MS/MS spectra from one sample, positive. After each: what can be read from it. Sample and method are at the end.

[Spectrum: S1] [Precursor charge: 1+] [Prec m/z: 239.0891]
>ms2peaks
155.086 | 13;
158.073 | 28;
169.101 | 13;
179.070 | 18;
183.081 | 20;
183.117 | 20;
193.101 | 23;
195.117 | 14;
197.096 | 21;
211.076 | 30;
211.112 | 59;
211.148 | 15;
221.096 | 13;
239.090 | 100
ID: Tentative composition C10H16NaO5+. This spectrum alone may not be enough to confirm it. Eluted at 435 s.

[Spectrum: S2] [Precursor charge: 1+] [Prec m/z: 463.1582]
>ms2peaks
220.149 | 9;
255.102 | 6 <C16H15O3+>;
293.116 | 6 <C17H18NaO3+>;
303.340 | 12;
311.090 | 6 <C16H16NaO5+>;
311.128 | 6 <C19H19O4+>;
403.145 | 8;
413.123 | 6;
417.154 | 8 <C20H26NaO8+ (CH2O2 lost)>;
431.140 | 10;
431.181 | 12;
445.153 | 9;
445.195 | 12;
463.161 | 100 <C21H28NaO10+ precursor>
ID: Tentative composition C21H28NaO10+. Eluted at 435 s.

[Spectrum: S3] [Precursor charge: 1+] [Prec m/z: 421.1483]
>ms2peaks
227.107 | 5 <C15H15O2+>;
243.101 | 6 <C15H15O3+>;
269.118 | 7 <C17H17O3+>;
283.097 | 6 <C17H15O4+>;
297.113 | 6 <C18H17O4+>;
315.123 | 5 <C18H19O5+>;
343.118 | 7 <C19H19O6+ (C2H6O3 lost)>;
357.133 | 5 <C20H21O6+ (CH2O2 + H2O lost)>;
361.127 | 5;
389.134 | 7;
389.171 | 7;
403.140 | 12 <C21H23O8+ (H2O lost)>;
403.180 | 6;
421.149 | 100 <C21H25O9+ precursor>
ID: Tentative composition C21H25O9+. This scan alone may not settle the call. Eluted at 434 s.

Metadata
Listed for the study as a whole: Synechococcus, environmental samples
Instrument: Orbitrap QExactive HF
Preparation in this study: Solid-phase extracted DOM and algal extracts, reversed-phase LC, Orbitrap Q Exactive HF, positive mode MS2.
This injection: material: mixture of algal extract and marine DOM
Study: DOM Interlab-LCMS 2021 - lab15
Tags: DOM, Interlab Study
MassIVE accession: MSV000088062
